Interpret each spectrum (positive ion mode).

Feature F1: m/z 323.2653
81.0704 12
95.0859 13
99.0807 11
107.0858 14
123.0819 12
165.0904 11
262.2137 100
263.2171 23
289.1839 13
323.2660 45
[M+Na]+ of C17H36N2O2; a weak lead is lauramidopropyl dimethylamine oxide, CCCCCCCCCCCC(=O)NCCC[N+](C)(C)[O-] or something close to it. This ion alone may not settle the call. It comes off at 4.5 min.
Annotated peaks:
- 323.2660 C17H36N2NaO2+ precursor
- 262.2137 C15H29NNaO+
- 107.0858 C8H11+
- 99.0807 C6H11O+
- 95.0859 C7H11+
- 81.0704 C6H9+

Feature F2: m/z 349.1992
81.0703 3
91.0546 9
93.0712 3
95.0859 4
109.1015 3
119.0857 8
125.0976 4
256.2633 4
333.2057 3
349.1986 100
Fragments with one fitting formula: 119.0857 C9H11+, 109.1015 C8H13+, 95.0859 C7H11+, 91.0546 C7H7+, 81.0703 C6H9+. It comes off at 4.5 min.

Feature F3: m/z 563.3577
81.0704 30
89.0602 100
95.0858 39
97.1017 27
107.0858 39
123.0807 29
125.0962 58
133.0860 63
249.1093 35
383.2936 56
Best ion formula, uncertain: C32H51O8+. This scan alone may not settle the call. It comes off at 4.6 min.
Annotated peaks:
- 383.2936 C26H39O2+
- 125.0962 C8H13O+
- 123.0807 C8H11O+
- 107.0858 C8H11+
- 97.1017 C7H13+
- 95.0858 C7H11+
- 81.0704 C6H9+

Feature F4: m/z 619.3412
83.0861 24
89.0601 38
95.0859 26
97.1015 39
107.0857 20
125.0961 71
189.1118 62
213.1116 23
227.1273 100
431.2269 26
Fragments with one fitting formula: 125.0961 C8H13O+, 107.0857 C8H11+, 97.1015 C7H13+, 95.0859 C7H11+, 89.0601 C4H9O2+, 83.0861 C6H11+. It comes off at 4.5 min.

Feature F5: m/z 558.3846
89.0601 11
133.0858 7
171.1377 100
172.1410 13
Likely CCCCCCCC(=O)OCCOCCOCCOCCOCCOCCOCCOCCOCCO (C26H52O11, [M+NH4]+). It comes off at 4.6 min.
Possible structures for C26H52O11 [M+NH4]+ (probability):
- CCCCCCCC(=O)OCCOCCOCCOCCOCCOCCOCCOCCOCCO 74%
- CCCCC(CC)C(=O)OCCOCCOCCOCCOCCOCCOCCOCCOCCO 5%
- not listed 21%
Annotated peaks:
- 171.1377 C10H19O2+ from *CCOC(=O)CCCCCCC
- 89.0601 C4H9O2+ from *CCOCCO

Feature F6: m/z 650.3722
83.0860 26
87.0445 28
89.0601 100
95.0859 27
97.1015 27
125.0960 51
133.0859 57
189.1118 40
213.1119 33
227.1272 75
Best ion formula, uncertain: C31H56NO13+. This scan alone may not settle the call. It comes off at 4.6 min.
Annotated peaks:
- 227.1272 C12H19O4+
- 213.1119 C11H17O4+
- 189.1118 C9H17O4+
- 125.0960 C8H13O+
- 97.1015 C7H13+
- 95.0859 C7H11+
- 89.0601 C4H9O2+
- 87.0445 C4H7O2+
- 83.0860 C6H11+

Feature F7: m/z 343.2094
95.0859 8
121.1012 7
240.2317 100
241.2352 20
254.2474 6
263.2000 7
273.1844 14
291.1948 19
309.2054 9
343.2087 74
The ion is C16H32NaO6+. This ion alone may not settle the call. It comes off at 4.5 min.

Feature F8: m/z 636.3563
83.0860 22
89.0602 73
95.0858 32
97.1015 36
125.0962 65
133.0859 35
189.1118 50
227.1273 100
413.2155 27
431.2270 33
Best ion formula, uncertain: C30H54NO13+. It comes off at 4.6 min.
Annotated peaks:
- 431.2270 C21H35O9+
- 413.2155 C21H33O8+
- 227.1273 C12H19O4+
- 189.1118 C9H17O4+
- 125.0962 C8H13O+
- 97.1015 C7H13+
- 95.0858 C7H11+
- 89.0602 C4H9O2+
- 83.0860 C6H11+

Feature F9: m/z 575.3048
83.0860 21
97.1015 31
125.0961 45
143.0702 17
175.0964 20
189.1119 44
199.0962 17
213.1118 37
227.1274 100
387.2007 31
Best ion formula, uncertain: C28H47O12+. It comes off at 4.6 min.
Annotated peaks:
- 387.2007 C19H31O8+
- 227.1274 C12H19O4+
- 213.1118 C11H17O4+
- 199.0962 C10H15O4+
- 189.1119 C9H17O4+
- 175.0964 C8H15O4+
- 143.0702 C7H11O3+
- 125.0961 C8H13O+
- 97.1015 C7H13+
- 83.0860 C6H11+

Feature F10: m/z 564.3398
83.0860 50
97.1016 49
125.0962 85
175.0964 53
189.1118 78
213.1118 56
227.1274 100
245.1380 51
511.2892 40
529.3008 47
Best ion formula, uncertain: C27H50NO11+. It comes off at 4.5 min.
Annotated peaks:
- 529.3008 C27H45O10+
- 511.2892 C27H43O9+
- 245.1380 C12H21O5+
- 227.1274 C12H19O4+
- 213.1118 C11H17O4+
- 189.1118 C9H17O4+
- 175.0964 C8H15O4+
- 125.0962 C8H13O+
- 97.1016 C7H13+
- 83.0860 C6H11+

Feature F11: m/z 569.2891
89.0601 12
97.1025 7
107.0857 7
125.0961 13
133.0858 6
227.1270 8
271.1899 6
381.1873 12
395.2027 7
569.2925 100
Fragments with one fitting formula: 125.0961 C8H13O+, 107.0857 C8H11+, 89.0601 C4H9O2+. It comes off at 4.5 min.

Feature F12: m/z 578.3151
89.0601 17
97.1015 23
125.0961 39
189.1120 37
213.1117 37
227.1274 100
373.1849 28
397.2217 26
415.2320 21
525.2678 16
Best ion formula, uncertain: C27H48NO12+. It comes off at 4.4 min.
Annotated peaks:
- 525.2678 C27H41O10+
- 415.2320 C21H35O8+
- 397.2217 C21H33O7+
- 373.1849 C18H29O8+
- 227.1274 C12H19O4+
- 213.1117 C11H17O4+
- 189.1120 C9H17O4+
- 125.0961 C8H13O+
- 97.1015 C7H13+
- 89.0601 C4H9O2+

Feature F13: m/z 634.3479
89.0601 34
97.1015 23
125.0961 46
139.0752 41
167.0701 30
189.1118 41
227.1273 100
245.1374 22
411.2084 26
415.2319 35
Fragments with one fitting formula: 125.0961 C8H13O+, 97.1015 C7H13+, 89.0601 C4H9O2+. It comes off at 4.5 min.

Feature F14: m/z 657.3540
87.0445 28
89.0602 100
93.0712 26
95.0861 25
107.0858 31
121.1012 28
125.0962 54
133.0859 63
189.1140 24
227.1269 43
Fragments with one fitting formula: 125.0962 C8H13O+, 121.1012 C9H13+, 107.0858 C8H11+, 95.0861 C7H11+, 89.0602 C4H9O2+, 87.0445 C4H7O2+. It comes off at 4.6 min.

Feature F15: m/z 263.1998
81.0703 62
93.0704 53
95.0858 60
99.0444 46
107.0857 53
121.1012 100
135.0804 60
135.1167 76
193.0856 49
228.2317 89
Fragments with one fitting formula: 135.1167 C10H15+, 135.0804 C9H11O+, 121.1012 C9H13+, 107.0857 C8H11+, 99.0444 C5H7O2+, 95.0858 C7H11+, 93.0704 C7H9+, 81.0703 C6H9+. It comes off at 4.5 min.

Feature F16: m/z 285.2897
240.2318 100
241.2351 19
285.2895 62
Likely N-[3-(Dimethylamino)propyl]dodecanamide, CCCCCCCCCCCC(=O)NCCCN(C)C or a close isomer (C17H36N2O, [M+H]+). Class: Fatty Acyls. It comes off at 4.5 min.
Possible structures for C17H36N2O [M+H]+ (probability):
- N-[3-(Dimethylamino)propyl]dodecanamide, CCCCCCCCCCCC(=O)NCCCN(C)C 90%
- not listed 10%
Annotated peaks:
- 285.2895 C17H37N2O+ precursor
- 240.2318 C15H30NO+

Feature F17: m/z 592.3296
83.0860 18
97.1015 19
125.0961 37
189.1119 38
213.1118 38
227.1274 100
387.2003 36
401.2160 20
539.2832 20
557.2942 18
Best ion formula, uncertain: C28H50NO12+. It comes off at 4.6 min.
Annotated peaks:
- 557.2942 C28H45O11+
- 539.2832 C28H43O10+
- 401.2160 C20H33O8+
- 387.2003 C19H31O8+
- 227.1274 C12H19O4+
- 213.1118 C11H17O4+
- 189.1119 C9H17O4+
- 125.0961 C8H13O+
- 97.1015 C7H13+
- 83.0860 C6H11+

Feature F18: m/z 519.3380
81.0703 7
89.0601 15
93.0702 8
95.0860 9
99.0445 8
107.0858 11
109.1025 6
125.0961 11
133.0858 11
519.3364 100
Ranked ion formulas (unconfirmed): C24H47N4O8+ 0.12. Fragments with one fitting formula: 125.0961 C8H13O+, 107.0858 C8H11+, 99.0445 C5H7O2+, 95.0860 C7H11+, 93.0702 C7H9+, 89.0601 C4H9O2+, 81.0703 C6H9+. It comes off at 4.5 min.

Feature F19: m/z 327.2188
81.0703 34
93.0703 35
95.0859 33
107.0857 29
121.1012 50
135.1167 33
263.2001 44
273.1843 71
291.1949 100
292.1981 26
Fragments with one fitting formula: 135.1167 C10H15+, 121.1012 C9H13+, 107.0857 C8H11+, 95.0859 C7H11+, 93.0703 C7H9+, 81.0703 C6H9+. It comes off at 4.5 min.

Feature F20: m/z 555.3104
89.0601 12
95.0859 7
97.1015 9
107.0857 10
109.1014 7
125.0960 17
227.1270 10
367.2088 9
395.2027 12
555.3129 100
Best ion formula, uncertain: C27H48NaO10+. It comes off at 4.5 min.
Annotated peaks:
- 555.3129 C27H48NaO10+ precursor
- 395.2027 C19H32NaO7+
- 367.2088 C18H32NaO6+
- 227.1270 C12H19O4+
- 125.0960 C8H13O+
- 109.1014 C8H13+
- 107.0857 C8H11+
- 97.1015 C7H13+
- 95.0859 C7H11+
- 89.0601 C4H9O2+

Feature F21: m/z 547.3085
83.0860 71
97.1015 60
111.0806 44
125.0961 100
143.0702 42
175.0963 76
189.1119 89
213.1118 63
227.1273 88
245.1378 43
Best ion formula, uncertain: C27H47O11+. It comes off at 4.5 min.
Annotated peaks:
- 245.1378 C12H21O5+
- 227.1273 C12H19O4+
- 213.1118 C11H17O4+
- 189.1119 C9H17O4+
- 175.0963 C8H15O4+
- 143.0702 C7H11O3+
- 125.0961 C8H13O+
- 111.0806 C7H11O+
- 97.1015 C7H13+
- 83.0860 C6H11+

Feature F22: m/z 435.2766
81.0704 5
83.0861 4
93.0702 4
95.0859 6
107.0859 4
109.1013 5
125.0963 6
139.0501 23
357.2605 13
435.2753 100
Best ion formula, uncertain: C21H40NO8+. What was isolated is the M+1 isotope of that ion. It comes off at 4.6 min.

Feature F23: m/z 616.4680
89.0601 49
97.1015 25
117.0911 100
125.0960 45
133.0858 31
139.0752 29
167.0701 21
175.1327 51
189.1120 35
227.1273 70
Fragments with one fitting formula: 125.0960 C8H13O+, 117.0911 C6H13O2+, 97.1015 C7H13+, 89.0601 C4H9O2+. It comes off at 4.5 min.

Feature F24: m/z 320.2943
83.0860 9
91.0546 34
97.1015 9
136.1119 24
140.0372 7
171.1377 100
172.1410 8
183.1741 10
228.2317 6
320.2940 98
The ion is C21H38NO+. It comes off at 4.5 min.

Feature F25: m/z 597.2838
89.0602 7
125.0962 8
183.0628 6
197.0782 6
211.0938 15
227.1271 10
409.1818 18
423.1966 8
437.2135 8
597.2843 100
Fragments with one fitting formula: 125.0962 C8H13O+, 89.0602 C4H9O2+. It comes off at 4.6 min.

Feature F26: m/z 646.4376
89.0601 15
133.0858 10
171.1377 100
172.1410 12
Likely CCCCCCCC(=O)OCCOCCOCCOCCOCCOCCOCCOCCOCCOCCOCCO (C30H60O13, [M+NH4]+). It comes off at 4.6 min.
Possible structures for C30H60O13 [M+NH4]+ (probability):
- CCCCCCCC(=O)OCCOCCOCCOCCOCCOCCOCCOCCOCCOCCOCCO 73%
- CCCCC(CC)C(=O)OCCOCCOCCOCCOCCOCCOCCOCCOCCOCCOCCO 7%
- not listed 20%
Annotated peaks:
- 171.1377 C10H19O2+ from *CCOC(=O)CCCCCCC
- 89.0601 C4H9O2+ from *CCOCCO

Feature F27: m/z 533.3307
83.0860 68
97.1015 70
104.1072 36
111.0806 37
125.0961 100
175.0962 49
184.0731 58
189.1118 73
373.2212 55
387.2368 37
Fragments with one fitting formula: 125.0961 C8H13O+, 111.0806 C7H11O+, 104.1072 C5H14NO+, 97.1015 C7H13+, 83.0860 C6H11+. It comes off at 4.5 min.

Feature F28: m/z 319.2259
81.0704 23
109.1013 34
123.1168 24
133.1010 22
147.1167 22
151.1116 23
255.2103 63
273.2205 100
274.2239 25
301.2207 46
Losses from the precursor: CH2O2 to 273.2205, CH2O2 + H2O to 255.2103. Fragments with one fitting formula: 151.1116 C10H15O+, 147.1167 C11H15+, 123.1168 C9H15+, 109.1013 C8H13+, 81.0704 C6H9+. It comes off at 4.5 min.

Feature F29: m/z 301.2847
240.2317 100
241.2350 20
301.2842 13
Likely lauramidopropyl dimethylamine oxide, CCCCCCCCCCCC(=O)NCCC[N+](C)(C)[O-] or a close isomer (C17H36N2O2, [M+H]+). Class: Fatty Acyls. It comes off at 4.6 min.
Possible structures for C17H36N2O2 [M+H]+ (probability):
- lauramidopropyl dimethylamine oxide, CCCCCCCCCCCC(=O)NCCC[N+](C)(C)[O-] 76%
- not listed 24%
Annotated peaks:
- 301.2842 C17H37N2O2+ precursor
- 240.2317 C15H30NO+

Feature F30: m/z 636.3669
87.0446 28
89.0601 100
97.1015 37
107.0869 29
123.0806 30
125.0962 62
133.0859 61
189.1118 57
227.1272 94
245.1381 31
Fragments with one fitting formula: 125.0962 C8H13O+, 123.0806 C8H11O+, 97.1015 C7H13+, 89.0601 C4H9O2+, 87.0446 C4H7O2+. It comes off at 4.5 min.

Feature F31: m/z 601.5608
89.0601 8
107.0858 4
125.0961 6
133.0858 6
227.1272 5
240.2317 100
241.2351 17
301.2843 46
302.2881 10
Best ion formula, uncertain: C34H73N4O4+. It comes off at 4.5 min.
Possible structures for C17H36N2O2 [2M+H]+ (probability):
- lauramidopropyl dimethylamine oxide, CCCCCCCCCCCC(=O)NCCC[N+](C)(C)[O-] 30%
- not listed 70%
Annotated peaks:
- 301.2843 C17H37N2O2+
- 240.2317 C15H30NO+
- 227.1272 C12H19O4+
- 125.0961 C8H13O+
- 107.0858 C8H11+

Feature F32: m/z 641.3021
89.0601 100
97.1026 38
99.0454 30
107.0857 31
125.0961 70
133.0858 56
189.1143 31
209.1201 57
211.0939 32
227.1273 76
Fragments with one fitting formula: 125.0961 C8H13O+, 107.0857 C8H11+, 89.0601 C4H9O2+. It comes off at 4.4 min.

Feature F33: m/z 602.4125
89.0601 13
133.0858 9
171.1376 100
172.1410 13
Likely formula C28H56O12 ([M+NH4]+, ion C28H60NO12+). This scan alone may not settle the call. It comes off at 4.6 min.
Possible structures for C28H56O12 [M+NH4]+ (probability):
- CCCCCCCC(=O)OCCOCCOCCOCCOCCOCCOCCOCCOCCOCCO 47%
- CCCCC(CC)C(=O)OCCOCCOCCOCCOCCOCCOCCOCCOCCOCCO 15%
- not listed 38%
Annotated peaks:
- 171.1376 C10H19O2+
- 89.0601 C4H9O2+

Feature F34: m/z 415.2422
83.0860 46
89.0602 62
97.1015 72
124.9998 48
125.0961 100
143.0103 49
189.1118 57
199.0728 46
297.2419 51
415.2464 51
Fragments with one fitting formula: 125.0961 C8H13O+, 97.1015 C7H13+, 89.0602 C4H9O2+, 83.0860 C6H11+. It comes off at 4.5 min.

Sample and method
Listed for the study as a whole: Homo sapiens, environmental samples
MS platform: Orbitrap (Q-Exactive)
Study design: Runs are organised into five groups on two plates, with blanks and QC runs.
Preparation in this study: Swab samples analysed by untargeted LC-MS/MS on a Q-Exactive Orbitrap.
This injection: material: swab
